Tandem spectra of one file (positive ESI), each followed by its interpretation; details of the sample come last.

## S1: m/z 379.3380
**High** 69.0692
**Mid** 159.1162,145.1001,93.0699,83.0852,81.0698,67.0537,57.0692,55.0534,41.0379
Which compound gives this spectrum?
Composition C28H43+; not identified further. Likely class: Steroids and steroid derivatives. A better scan would help confirm this. Elutes at 9.3 min.
Peak assignments: 41.0379 C3H5+; 55.0534 C4H7+; 57.0692 C4H9+; 67.0537 C5H7+; 69.0692 C5H9+; 81.0698 C6H9+; 83.0852 C6H11+; 93.0699 C7H9+; 145.1001 C11H13+; 159.1162 C12H15+
Candidates, with the chance of each: Ergosterol, CC(C)C(C)C=CC(C)C1CCC2C3=CC=C4CC(O)CCC4(C)C3CCC21C as [M+H-H2O]+ (0.23); CC(C)C(C)C=CC(C)C1CCC2C3C(O)C=C4CC(O)CCC4(C)C3CCC12C as [M+H-2H2O]+ (0.07); CC1=C(C=CC2=CCCC3(C)C2CCC3C(C)C=CC(C)C(C)C)CC(O)CC1 as [M+H-H2O]+ (0.04); ergosta-7,22-diene-3beta,6beta-diol, CC(C)C(C)C=CC(C)C1CCC2C3=CC(O)C4CC(O)CCC4(C)C3CCC21C as [M+H-2H2O]+ (0.03); none of these (0.63)

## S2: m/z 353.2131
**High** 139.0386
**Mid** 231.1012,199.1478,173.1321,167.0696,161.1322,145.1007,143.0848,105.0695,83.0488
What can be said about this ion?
Ion C23H29O3+, likely [M+H]+ of C23H28O3; structure open. Elutes at 9.3 min.
Peak assignments: 83.0488 C5H7O+; 105.0695 C8H9+; 139.0386 C7H7O3+; 143.0848 C11H11+; 145.1007 C11H13+; 161.1322 C12H17+; 167.0696 C9H11O3+; 173.1321 C13H17+; 199.1478 C15H19+; 231.1012 C14H15O3+
Candidates for C23H28O3 [M+H]+, with the chance of each: Citreoviripyrone A, COc1cc(=O)oc(C=CC=CC2C(C)C3(C)C=C(C)C=C(C)C23)c1C (0.22); Citreomontanin, CC=C(C)C=C(C)C=C(C)C=CC=CC=Cc1oc(=O)cc(OC)c1C (0.13); CCC=C(C)C=C(C)C=CC=CC=CC=Cc1oc(=O)cc(OC)c1C (0.06); none of these (0.59)

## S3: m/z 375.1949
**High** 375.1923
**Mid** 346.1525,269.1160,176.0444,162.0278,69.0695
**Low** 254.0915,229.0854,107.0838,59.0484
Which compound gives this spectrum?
Ion C23H28NaO3+, likely [M+Na]+ of C23H28O3; structure open. This ion alone may not settle the call. Elutes at 9.3 min.
Peak assignments: 59.0484 C3H7O+; 69.0695 C5H9+; 162.0278 C7H7NaO3+•; 176.0444 C8H9NaO3+•; 229.0854 C14H13O3+; 269.1160 C17H17O3+; 346.1525 C21H23NaO3+•; 375.1923 C23H28NaO3+ (precursor)

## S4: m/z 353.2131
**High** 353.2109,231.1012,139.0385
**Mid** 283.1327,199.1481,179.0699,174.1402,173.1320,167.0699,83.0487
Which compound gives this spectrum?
Ion C23H29O3+, likely [M+H]+ of C23H28O3; structure open. Elutes at 9.3 min.
Peak assignments: 83.0487 C5H7O+; 139.0385 C7H7O3+; 167.0699 C9H11O3+; 173.1320 C13H17+; 174.1402 C13H18+•; 179.0699 C10H11O3+; 199.1481 C15H19+; 231.1012 C14H15O3+; 283.1327 C18H19O3+ (loss of C5H10); 353.2109 C23H29O3+ (precursor)
Candidates for C23H28O3 [M+H]+, with the chance of each: Citreomontanin, CC=C(C)C=C(C)C=C(C)C=CC=CC=Cc1oc(=O)cc(OC)c1C (0.26); Citreoviripyrone A, COc1cc(=O)oc(C=CC=CC2C(C)C3(C)C=C(C)C=C(C)C23)c1C (0.19); CCC=C(C)C=C(C)C=CC=CC=CC=Cc1oc(=O)cc(OC)c1C (0.04); none of these (0.51)

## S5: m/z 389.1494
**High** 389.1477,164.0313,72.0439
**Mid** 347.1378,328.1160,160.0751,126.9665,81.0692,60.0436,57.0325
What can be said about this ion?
Ion formula probably C21H22N2NaO4+. This ion alone may not settle the call. Elutes at 9.3 min.
Peak assignments: 57.0325 C3H5O+; 60.0436 C2H6NO+; 72.0439 C3H6NO+; 81.0692 C6H9+; 160.0751 C10H10NO+; 164.0313 C6H7NNaO3+; 328.1160 C19H17N2NaO2+•; 389.1477 C21H22N2NaO4+ (precursor)

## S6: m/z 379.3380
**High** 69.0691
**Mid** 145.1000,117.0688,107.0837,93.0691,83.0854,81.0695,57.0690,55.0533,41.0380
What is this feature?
Composition C28H43+; not identified further. A better scan would help confirm this. Elutes at 9.4 min.
Peak assignments: 41.0380 C3H5+; 55.0533 C4H7+; 57.0690 C4H9+; 69.0691 C5H9+; 81.0695 C6H9+; 83.0854 C6H11+; 93.0691 C7H9+; 117.0688 C9H9+; 145.1000 C11H13+
Candidates, with the chance of each: Ergosterol, CC(C)C(C)C=CC(C)C1CCC2C3=CC=C4CC(O)CCC4(C)C3CCC21C as [M+H-H2O]+ (0.23); CC(C)C(C)C=CC(C)C1CCC2C3C(O)C=C4CC(O)CCC4(C)C3CCC12C as [M+H-2H2O]+ (0.07); CC1=C(C=CC2=CCCC3(C)C2CCC3C(C)C=CC(C)C(C)C)CC(O)CC1 as [M+H-H2O]+ (0.04); ergosta-7,22-diene-3beta,6beta-diol, CC(C)C(C)C=CC(C)C1CCC2C3=CC(O)C4CC(O)CCC4(C)C3CCC21C as [M+H-2H2O]+ (0.03); none of these (0.63)

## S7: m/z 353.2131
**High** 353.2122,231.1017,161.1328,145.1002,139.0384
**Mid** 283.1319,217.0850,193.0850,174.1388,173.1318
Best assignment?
Ion C23H29O3+, likely [M+H]+ of C23H28O3; structure open. Elutes at 9.4 min.
Peak assignments: 139.0384 C7H7O3+; 145.1002 C11H13+; 161.1328 C12H17+; 173.1318 C13H17+; 174.1388 C13H18+•; 193.0850 C11H13O3+; 217.0850 C13H13O3+; 231.1017 C14H15O3+; 283.1319 C18H19O3+ (loss of C5H10); 353.2122 C23H29O3+ (precursor)
Candidates for C23H28O3 [M+H]+, with the chance of each: Citreomontanin, CC=C(C)C=C(C)C=C(C)C=CC=CC=Cc1oc(=O)cc(OC)c1C (0.26); Citreoviripyrone A, COc1cc(=O)oc(C=CC=CC2C(C)C3(C)C=C(C)C=C(C)C23)c1C (0.19); CCC=C(C)C=C(C)C=CC=CC=CC=Cc1oc(=O)cc(OC)c1C (0.04); none of these (0.51)

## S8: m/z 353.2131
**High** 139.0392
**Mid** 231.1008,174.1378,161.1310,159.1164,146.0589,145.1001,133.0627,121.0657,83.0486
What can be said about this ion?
Ion formula probably C23H29O3+. Elutes at 9.4 min.
Peak assignments: 83.0486 C5H7O+; 139.0392 C7H7O3+; 145.1001 C11H13+; 159.1164 C12H15+; 161.1310 C12H17+; 231.1008 C14H15O3+
Candidates for C23H28O3 [M+H]+, with the chance of each: Citreomontanin, CC=C(C)C=C(C)C=C(C)C=CC=CC=Cc1oc(=O)cc(OC)c1C (0.21); Citreoviripyrone A, COc1cc(=O)oc(C=CC=CC2C(C)C3(C)C=C(C)C=C(C)C23)c1C (0.06); none of these (0.73)

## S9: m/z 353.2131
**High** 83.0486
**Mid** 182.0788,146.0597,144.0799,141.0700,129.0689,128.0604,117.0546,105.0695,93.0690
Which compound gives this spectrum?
Ion C23H29O3+, likely [M+H]+ of C23H28O3; structure open. Elutes at 9.4 min.
Peak assignments: 83.0486 C5H7O+; 93.0690 C7H9+; 105.0695 C8H9+; 117.0546 C5H9O3+; 129.0689 C10H9+; 141.0700 C11H9+
Candidates for C23H28O3 [M+H]+, with the chance of each: Citreomontanin, CC=C(C)C=C(C)C=C(C)C=CC=CC=Cc1oc(=O)cc(OC)c1C (0.08); Citreoviripyrone A, COc1cc(=O)oc(C=CC=CC2C(C)C3(C)C=C(C)C=C(C)C23)c1C (0.07); COc1oc(CCC(C)=CC(C)=Cc2ccc(C)cc2)c(C)c(=O)c1C (0.05); C=CCc1c(OC)cc(C)c(C=CC(C)=CC=CC(C)=CC(=O)O)c1C (0.04); none of these (0.76)

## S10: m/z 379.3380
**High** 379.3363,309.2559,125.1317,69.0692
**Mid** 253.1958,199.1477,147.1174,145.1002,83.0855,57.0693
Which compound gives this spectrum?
Likely Ergosterol, CC(C)C(C)C=CC(C)C1CCC2C3=CC=C4CC(O)CCC4(C)C3CCC21C (C28H44O, [M+H-H2O]+). Likely class: Steroids and steroid derivatives. Elutes at 9.4 min.
Peak assignments: 57.0693 C4H9+; 69.0692 C5H9+; 83.0855 C6H11+; 125.1317 C9H17+; 145.1002 C11H13+; 147.1174 C11H15+; 199.1477 C15H19+; 253.1958 C19H25+; 309.2559 C23H33+ (loss of C5H10); 379.3363 C28H43+ (precursor)
Candidates for C28H44O [M+H-H2O]+, with the chance of each: Ergosterol, CC(C)C(C)C=CC(C)C1CCC2C3=CC=C4CC(O)CCC4(C)C3CCC21C (0.70); none of these (0.30)

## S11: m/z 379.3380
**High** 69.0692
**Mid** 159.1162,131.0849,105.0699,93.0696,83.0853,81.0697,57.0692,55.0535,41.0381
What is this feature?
Composition C28H43+; not identified further. A better scan would help confirm this. Elutes at 9.4 min.
Peak assignments: 41.0381 C3H5+; 55.0535 C4H7+; 57.0692 C4H9+; 69.0692 C5H9+; 81.0697 C6H9+; 83.0853 C6H11+; 93.0696 C7H9+; 105.0699 C8H9+; 131.0849 C10H11+; 159.1162 C12H15+
Candidates, with the chance of each: Ergosterol, CC(C)C(C)C=CC(C)C1CCC2C3=CC=C4CC(O)CCC4(C)C3CCC21C as [M+H-H2O]+ (0.23); CC(C)C(C)C=CC(C)C1CCC2C3C(O)C=C4CC(O)CCC4(C)C3CCC12C as [M+H-2H2O]+ (0.07); CC1=C(C=CC2=CCCC3(C)C2CCC3C(C)C=CC(C)C(C)C)CC(O)CC1 as [M+H-H2O]+ (0.04); ergosta-7,22-diene-3beta,6beta-diol, CC(C)C(C)C=CC(C)C1CCC2C3=CC(O)C4CC(O)CCC4(C)C3CCC21C as [M+H-2H2O]+ (0.03); none of these (0.63)

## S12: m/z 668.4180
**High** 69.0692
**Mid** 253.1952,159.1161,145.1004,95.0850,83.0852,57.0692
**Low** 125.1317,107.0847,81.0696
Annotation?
Small ions: 159.1161 C12H15+, 145.1004 C11H13+, 125.1317 C9H17+, 107.0847 C8H11+, 95.0850 C7H11+, 83.0852 C6H11+, 81.0696 C6H9+, 69.0692 C5H9+, 57.0692 C4H9+. Formula candidates: C32H63NO11P+ (100% of fragment height). Elutes at 9.4 min.

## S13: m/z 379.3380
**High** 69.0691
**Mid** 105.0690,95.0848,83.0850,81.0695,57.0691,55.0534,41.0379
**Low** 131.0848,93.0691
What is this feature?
Composition C28H43+; not identified further. A better scan would help confirm this. Elutes at 9.4 min.
Peak assignments: 41.0379 C3H5+; 55.0534 C4H7+; 57.0691 C4H9+; 69.0691 C5H9+; 81.0695 C6H9+; 83.0850 C6H11+; 93.0691 C7H9+; 95.0848 C7H11+; 105.0690 C8H9+; 131.0848 C10H11+
Candidates, with the chance of each: Ergosterol, CC(C)C(C)C=CC(C)C1CCC2C3=CC=C4CC(O)CCC4(C)C3CCC21C as [M+H-H2O]+ (0.23); CC(C)C(C)C=CC(C)C1CCC2C3C(O)C=C4CC(O)CCC4(C)C3CCC12C as [M+H-2H2O]+ (0.07); CC1=C(C=CC2=CCCC3(C)C2CCC3C(C)C=CC(C)C(C)C)CC(O)CC1 as [M+H-H2O]+ (0.04); ergosta-7,22-diene-3beta,6beta-diol, CC(C)C(C)C=CC(C)C1CCC2C3=CC(O)C4CC(O)CCC4(C)C3CCC21C as [M+H-2H2O]+ (0.03); none of these (0.63)

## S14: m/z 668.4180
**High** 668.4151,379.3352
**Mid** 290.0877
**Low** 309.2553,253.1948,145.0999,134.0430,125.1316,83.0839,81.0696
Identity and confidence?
Formula candidates: C39H58NO8+ (79% of fragment height). Elutes at 9.5 min.

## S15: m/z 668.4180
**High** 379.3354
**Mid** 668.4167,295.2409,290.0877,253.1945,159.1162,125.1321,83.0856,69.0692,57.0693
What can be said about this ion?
Small ions: 159.1162 C12H15+, 125.1321 C9H17+, 83.0856 C6H11+, 69.0692 C5H9+, 57.0693 C4H9+. Formula candidates: C32H63NO11P+ (97% of fragment height); C39H58NO8+ (90% of fragment height); C37H59NNaO8+ (93% of fragment height). Elutes at 9.5 min.

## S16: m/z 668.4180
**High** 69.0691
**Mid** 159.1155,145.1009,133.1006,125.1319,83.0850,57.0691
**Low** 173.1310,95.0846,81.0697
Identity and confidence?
Small ions: 145.1009 C11H13+, 133.1006 C10H13+, 125.1319 C9H17+, 95.0846 C7H11+, 83.0850 C6H11+, 81.0697 C6H9+, 69.0691 C5H9+, 57.0691 C4H9+. Formula candidates: C32H63NO11P+ (100% of fragment height). Elutes at 9.5 min.

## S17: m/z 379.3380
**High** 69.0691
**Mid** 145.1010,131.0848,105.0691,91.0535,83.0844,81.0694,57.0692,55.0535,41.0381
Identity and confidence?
Composition C28H43+; not identified further. Likely class: Steroids and steroid derivatives. A better scan would help confirm this. Elutes at 9.5 min.
Peak assignments: 41.0381 C3H5+; 55.0535 C4H7+; 57.0692 C4H9+; 69.0691 C5H9+; 81.0694 C6H9+; 83.0844 C6H11+; 91.0535 C7H7+; 105.0691 C8H9+; 131.0848 C10H11+; 145.1010 C11H13+
Candidates, with the chance of each: Ergosterol, CC(C)C(C)C=CC(C)C1CCC2C3=CC=C4CC(O)CCC4(C)C3CCC21C as [M+H-H2O]+ (0.23); CC(C)C(C)C=CC(C)C1CCC2C3C(O)C=C4CC(O)CCC4(C)C3CCC12C as [M+H-2H2O]+ (0.07); CC1=C(C=CC2=CCCC3(C)C2CCC3C(C)C=CC(C)C(C)C)CC(O)CC1 as [M+H-H2O]+ (0.04); ergosta-7,22-diene-3beta,6beta-diol, CC(C)C(C)C=CC(C)C1CCC2C3=CC(O)C4CC(O)CCC4(C)C3CCC21C as [M+H-2H2O]+ (0.03); none of these (0.63)

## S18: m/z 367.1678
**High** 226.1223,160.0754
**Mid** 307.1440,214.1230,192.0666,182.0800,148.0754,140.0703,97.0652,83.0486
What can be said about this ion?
Ion formula probably C21H23N2O4+. Elutes at 9.5 min.
Peak assignments: 83.0486 C5H7O+; 97.0652 C6H9O+; 140.0703 C7H10NO2+; 148.0754 C9H10NO+; 160.0754 C10H10NO+; 182.0800 C9H12NO3+; 192.0666 C13H8N2+•; 214.1230 C14H16NO+; 226.1223 C15H16NO+; 307.1440 C19H19N2O2+ (loss of C2H4O2)

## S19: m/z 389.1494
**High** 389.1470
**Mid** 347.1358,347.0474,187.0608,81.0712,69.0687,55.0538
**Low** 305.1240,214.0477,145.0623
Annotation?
Ion C21H22N2NaO4+, likely [M+Na]+ of C21H22N2O4; structure open. This ion alone may not settle the call. Elutes at 9.5 min.
Peak assignments: 55.0538 C4H7+; 69.0687 C5H9+; 145.0623 C8H10NaO+; 187.0608 C9H10NNaO2+•; 214.0477 C10H9NNaO3+; 305.1240 C17H18N2NaO2+ (loss of C4H4O2); 347.1358 C19H20N2NaO3+ (loss of C2H2O); 389.1470 C21H22N2NaO4+ (precursor)

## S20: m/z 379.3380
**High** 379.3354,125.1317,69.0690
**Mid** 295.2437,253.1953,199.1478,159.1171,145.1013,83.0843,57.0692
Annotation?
[M+H-H2O]+ of C28H44O; best candidate, uncertain: Ergosterol, CC(C)C(C)C=CC(C)C1CCC2C3=CC=C4CC(O)CCC4(C)C3CCC21C. Likely class: Steroids and steroid derivatives. Elutes at 9.5 min.
Peak assignments: 57.0692 C4H9+; 69.0690 C5H9+; 83.0843 C6H11+; 125.1317 C9H17+; 145.1013 C11H13+; 159.1171 C12H15+; 199.1478 C15H19+; 253.1953 C19H25+; 379.3354 C28H43+ (precursor)
Candidates for C28H44O [M+H-H2O]+, with the chance of each: Ergosterol, CC(C)C(C)C=CC(C)C1CCC2C3=CC=C4CC(O)CCC4(C)C3CCC21C (0.69); none of these (0.31)

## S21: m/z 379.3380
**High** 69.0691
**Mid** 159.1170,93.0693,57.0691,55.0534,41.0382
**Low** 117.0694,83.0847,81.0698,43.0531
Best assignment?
Composition C28H43+; not identified further. Likely class: Steroids and steroid derivatives. A better scan would help confirm this. Elutes at 9.6 min.
Peak assignments: 41.0382 C3H5+; 43.0531 C3H7+; 55.0534 C4H7+; 57.0691 C4H9+; 69.0691 C5H9+; 81.0698 C6H9+; 83.0847 C6H11+; 93.0693 C7H9+; 117.0694 C9H9+; 159.1170 C12H15+
Candidates, with the chance of each: Ergosterol, CC(C)C(C)C=CC(C)C1CCC2C3=CC=C4CC(O)CCC4(C)C3CCC21C as [M+H-H2O]+ (0.23); CC(C)C(C)C=CC(C)C1CCC2C3C(O)C=C4CC(O)CCC4(C)C3CCC12C as [M+H-2H2O]+ (0.07); CC1=C(C=CC2=CCCC3(C)C2CCC3C(C)C=CC(C)C(C)C)CC(O)CC1 as [M+H-H2O]+ (0.04); ergosta-7,22-diene-3beta,6beta-diol, CC(C)C(C)C=CC(C)C1CCC2C3=CC(O)C4CC(O)CCC4(C)C3CCC21C as [M+H-2H2O]+ (0.03); none of these (0.63)

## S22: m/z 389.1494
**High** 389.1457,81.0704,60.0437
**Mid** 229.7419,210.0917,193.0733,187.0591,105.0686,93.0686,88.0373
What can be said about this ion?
Ion formula probably C21H22N2NaO4+. A better scan would help confirm this. Elutes at 9.6 min.
Peak assignments: 60.0437 C2H6NO+; 81.0704 C6H9+; 93.0686 C7H9+; 105.0686 C8H9+; 187.0591 C9H10NNaO2+•; 193.0733 C11H10N2Na+; 210.0917 C14H12NO+; 389.1457 C21H22N2NaO4+ (precursor)

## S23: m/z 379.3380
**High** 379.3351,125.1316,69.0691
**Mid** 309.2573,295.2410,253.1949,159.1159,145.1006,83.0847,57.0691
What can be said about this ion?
[M+H-H2O]+ of C28H44O; best candidate, uncertain: Ergosterol, CC(C)C(C)C=CC(C)C1CCC2C3=CC=C4CC(O)CCC4(C)C3CCC21C. Likely class: Steroids and steroid derivatives. Elutes at 9.6 min.
Peak assignments: 57.0691 C4H9+; 69.0691 C5H9+; 83.0847 C6H11+; 125.1316 C9H17+; 145.1006 C11H13+; 159.1159 C12H15+; 253.1949 C19H25+; 295.2410 C22H31+ (loss of C6H12); 309.2573 C23H33+ (loss of C5H10); 379.3351 C28H43+ (precursor)
Candidates for C28H44O [M+H-H2O]+, with the chance of each: Ergosterol, CC(C)C(C)C=CC(C)C1CCC2C3=CC=C4CC(O)CCC4(C)C3CCC21C (0.70); none of these (0.30)

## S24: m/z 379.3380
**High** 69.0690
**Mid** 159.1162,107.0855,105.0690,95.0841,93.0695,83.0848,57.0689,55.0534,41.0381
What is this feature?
Composition C28H43+; not identified further. Likely class: Steroids and steroid derivatives. A better scan would help confirm this. Elutes at 9.6 min.
Peak assignments: 41.0381 C3H5+; 55.0534 C4H7+; 57.0689 C4H9+; 69.0690 C5H9+; 83.0848 C6H11+; 93.0695 C7H9+; 105.0690 C8H9+; 107.0855 C8H11+; 159.1162 C12H15+
Candidates, with the chance of each: Ergosterol, CC(C)C(C)C=CC(C)C1CCC2C3=CC=C4CC(O)CCC4(C)C3CCC21C as [M+H-H2O]+ (0.23); CC(C)C(C)C=CC(C)C1CCC2C3C(O)C=C4CC(O)CCC4(C)C3CCC12C as [M+H-2H2O]+ (0.07); CC1=C(C=CC2=CCCC3(C)C2CCC3C(C)C=CC(C)C(C)C)CC(O)CC1 as [M+H-H2O]+ (0.04); ergosta-7,22-diene-3beta,6beta-diol, CC(C)C(C)C=CC(C)C1CCC2C3=CC(O)C4CC(O)CCC4(C)C3CCC21C as [M+H-2H2O]+ (0.03); none of these (0.63)

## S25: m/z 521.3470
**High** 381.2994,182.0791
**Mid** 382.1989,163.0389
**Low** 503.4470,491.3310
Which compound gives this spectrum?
Formula candidates: C30H49O7+ (83% of fragment height); C28H50NaO7+ (75% of fragment height); C25H49N2O9+ (75% of fragment height). Elutes at 9.6 min.

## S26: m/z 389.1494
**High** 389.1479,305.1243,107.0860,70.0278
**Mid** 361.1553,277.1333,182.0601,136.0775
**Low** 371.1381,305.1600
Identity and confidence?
Ion formula probably C21H22N2NaO4+. This ion alone may not settle the call. Elutes at 9.6 min.
Peak assignments: 70.0278 C3H4NO+; 107.0860 C8H11+; 182.0601 C12H8NO+; 277.1333 C18H17N2O+; 305.1243 C17H18N2NaO2+ (loss of C4H4O2); 305.1600 C18H22N2NaO+ (loss of C3O3); 371.1381 C21H20N2NaO3+ (loss of H2O); 389.1479 C21H22N2NaO4+ (precursor)

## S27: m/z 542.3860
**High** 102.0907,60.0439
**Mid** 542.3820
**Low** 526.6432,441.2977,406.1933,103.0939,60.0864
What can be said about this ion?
Small ions: 60.0439 C2H6NO+. Formula candidates: C33H52NO5+ (81% of fragment height); C26H57NO8P+ (81% of fragment height). Elutes at 9.6 min.

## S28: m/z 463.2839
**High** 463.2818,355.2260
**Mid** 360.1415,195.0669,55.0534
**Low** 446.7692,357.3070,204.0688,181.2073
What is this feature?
[M+Na]+ of C28H40O4; best candidate, uncertain: Jiangxienone, CC(C)C(C)C=CC(C)C1CCC2C(=CC(=O)OC3(C)CCC=CC3=O)C(=O)CCC21C. Elutes at 9.7 min.
Peak assignments: 55.0534 C4H7+; 355.2260 C23H31O3+; 463.2818 C28H40NaO4+ (precursor)
Candidates for C28H40O4 [M+Na]+, with the chance of each: Jiangxienone, CC(C)C(C)C=CC(C)C1CCC2C(=CC(=O)OC3(C)CCC=CC3=O)C(=O)CCC21C (0.60); none of these (0.40)

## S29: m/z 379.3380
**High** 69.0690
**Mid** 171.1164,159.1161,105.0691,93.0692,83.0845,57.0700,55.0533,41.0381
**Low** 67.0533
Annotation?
Composition C28H43+; not identified further. A better scan would help confirm this. Elutes at 9.7 min.
Peak assignments: 41.0381 C3H5+; 55.0533 C4H7+; 57.0700 C4H9+; 67.0533 C5H7+; 69.0690 C5H9+; 83.0845 C6H11+; 93.0692 C7H9+; 105.0691 C8H9+; 159.1161 C12H15+; 171.1164 C13H15+
Candidates, with the chance of each: Ergosterol, CC(C)C(C)C=CC(C)C1CCC2C3=CC=C4CC(O)CCC4(C)C3CCC21C as [M+H-H2O]+ (0.23); CC(C)C(C)C=CC(C)C1CCC2C3C(O)C=C4CC(O)CCC4(C)C3CCC12C as [M+H-2H2O]+ (0.07); CC1=C(C=CC2=CCCC3(C)C2CCC3C(C)C=CC(C)C(C)C)CC(O)CC1 as [M+H-H2O]+ (0.04); ergosta-7,22-diene-3beta,6beta-diol, CC(C)C(C)C=CC(C)C1CCC2C3=CC(O)C4CC(O)CCC4(C)C3CCC21C as [M+H-2H2O]+ (0.03); none of these (0.63)

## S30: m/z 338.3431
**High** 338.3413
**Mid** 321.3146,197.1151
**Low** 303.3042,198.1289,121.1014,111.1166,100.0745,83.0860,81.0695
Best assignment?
A weak lead: FA 22:1 amide, C22H43NO, [M+H]+. Elutes at 9.8 min.
Peak assignments: 81.0695 C6H9+; 83.0860 C6H11+; 100.0745 C5H10NO+; 111.1166 C8H15+; 121.1014 C9H13+; 303.3042 C22H39+ (loss of H2O + NH3); 321.3146 C22H41O+ (loss of NH3); 338.3413 C22H44NO+ (precursor)

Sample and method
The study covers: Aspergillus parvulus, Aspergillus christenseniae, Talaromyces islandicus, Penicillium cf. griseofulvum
Mass spectrometer: 6545 Q-TOF LC/MS
Data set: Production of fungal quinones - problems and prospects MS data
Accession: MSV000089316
